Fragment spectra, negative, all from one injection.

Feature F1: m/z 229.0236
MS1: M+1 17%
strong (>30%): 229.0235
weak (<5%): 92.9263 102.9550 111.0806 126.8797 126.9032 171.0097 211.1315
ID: Reads as inorganic or metal-containing ion. RT 1127 s. Collision energy 25.

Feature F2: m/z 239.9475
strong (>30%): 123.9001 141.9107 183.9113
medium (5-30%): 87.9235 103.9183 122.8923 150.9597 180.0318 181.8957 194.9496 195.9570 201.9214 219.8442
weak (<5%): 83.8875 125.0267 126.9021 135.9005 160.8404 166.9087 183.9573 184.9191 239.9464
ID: Reads as inorganic or metal-containing ion. RT 1125 s. Collision energy 25.

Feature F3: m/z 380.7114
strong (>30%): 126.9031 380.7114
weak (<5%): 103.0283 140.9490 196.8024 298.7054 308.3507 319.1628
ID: Reads as inorganic or metal-containing ion. RT 1124 s. Collision energy 25.

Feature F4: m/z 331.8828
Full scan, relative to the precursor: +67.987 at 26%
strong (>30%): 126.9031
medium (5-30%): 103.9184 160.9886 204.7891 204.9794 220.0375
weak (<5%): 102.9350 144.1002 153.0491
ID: Reads as inorganic or metal-containing ion. RT 1125 s. Collision energy 25.

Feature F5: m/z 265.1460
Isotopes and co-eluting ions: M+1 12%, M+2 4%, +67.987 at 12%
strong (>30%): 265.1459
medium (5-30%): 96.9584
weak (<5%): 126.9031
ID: Reads as inorganic or metal-containing ion. RT 1125 s. Collision energy 25.

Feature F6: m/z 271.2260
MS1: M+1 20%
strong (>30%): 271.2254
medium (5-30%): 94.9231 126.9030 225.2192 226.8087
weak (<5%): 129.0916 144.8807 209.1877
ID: The ion is C16H31O3-. This scan alone may not settle the call. RT 1124 s. Collision energy 25.

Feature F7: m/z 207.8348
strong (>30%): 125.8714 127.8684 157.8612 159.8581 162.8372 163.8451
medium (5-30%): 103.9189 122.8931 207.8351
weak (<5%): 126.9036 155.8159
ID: Reads as inorganic or metal-containing ion. RT 1123 s. Collision energy 25.

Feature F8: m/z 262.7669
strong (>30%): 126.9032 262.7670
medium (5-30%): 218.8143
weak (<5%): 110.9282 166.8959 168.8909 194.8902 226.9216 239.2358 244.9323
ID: Reads as inorganic or metal-containing ion. RT 1123 s. Collision energy 25.

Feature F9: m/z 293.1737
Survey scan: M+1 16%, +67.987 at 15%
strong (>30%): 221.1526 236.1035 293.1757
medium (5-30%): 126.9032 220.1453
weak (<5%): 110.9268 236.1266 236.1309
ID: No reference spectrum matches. Ranked ion formulas (unconfirmed): C17H25O4- 0.88. RT 1127 s. Collision energy 25.

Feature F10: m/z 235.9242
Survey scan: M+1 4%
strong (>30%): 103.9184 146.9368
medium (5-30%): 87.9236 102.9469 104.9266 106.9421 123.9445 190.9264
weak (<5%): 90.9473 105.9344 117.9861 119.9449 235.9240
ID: Reads as inorganic or metal-containing ion. RT 1127 s. Collision energy 25.

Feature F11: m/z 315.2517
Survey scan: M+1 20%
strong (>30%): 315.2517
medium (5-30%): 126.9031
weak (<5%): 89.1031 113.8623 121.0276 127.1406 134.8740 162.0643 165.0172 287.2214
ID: Best ion formula, uncertain: C18H35O4-. RT 1126 s. Collision energy 25.

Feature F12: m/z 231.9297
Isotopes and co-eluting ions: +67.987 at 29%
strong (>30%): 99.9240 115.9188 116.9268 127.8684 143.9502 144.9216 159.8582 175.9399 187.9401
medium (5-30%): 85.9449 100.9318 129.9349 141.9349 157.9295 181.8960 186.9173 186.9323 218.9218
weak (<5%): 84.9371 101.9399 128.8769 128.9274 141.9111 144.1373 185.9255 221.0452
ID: Reads as inorganic or metal-containing ion. RT 1125 s. Collision energy 25.

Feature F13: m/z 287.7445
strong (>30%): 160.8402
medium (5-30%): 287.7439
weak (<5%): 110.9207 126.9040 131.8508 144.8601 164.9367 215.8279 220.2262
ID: Reads as inorganic or metal-containing ion. RT 1126 s. Collision energy 25.

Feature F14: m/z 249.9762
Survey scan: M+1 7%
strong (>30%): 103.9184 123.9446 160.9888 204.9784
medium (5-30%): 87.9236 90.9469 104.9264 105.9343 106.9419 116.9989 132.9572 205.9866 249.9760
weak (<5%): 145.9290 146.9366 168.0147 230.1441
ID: Reads as inorganic or metal-containing ion. RT 1124 s. Collision energy 25.

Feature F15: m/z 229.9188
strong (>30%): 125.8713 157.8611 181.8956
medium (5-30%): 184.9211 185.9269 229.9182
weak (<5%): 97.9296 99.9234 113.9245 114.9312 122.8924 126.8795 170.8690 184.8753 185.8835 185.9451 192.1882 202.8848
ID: Reads as inorganic or metal-containing ion. The spectrum may be mixed. RT 1127 s. Collision energy 25.

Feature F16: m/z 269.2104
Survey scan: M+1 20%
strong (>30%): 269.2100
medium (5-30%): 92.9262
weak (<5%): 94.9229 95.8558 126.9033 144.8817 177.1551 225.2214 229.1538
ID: Best ion formula, uncertain: C16H29O3-. RT 1125 s. Collision energy 25.

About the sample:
Species: Mus musculus
Mass spectrometer: Thermo Q Exactive Plus Orbitrap
Sample metadata: treatment: normal diet; method: negative mode, reversed phase C18; time: 16 weeks; material: liver; genotype: wild type
Title: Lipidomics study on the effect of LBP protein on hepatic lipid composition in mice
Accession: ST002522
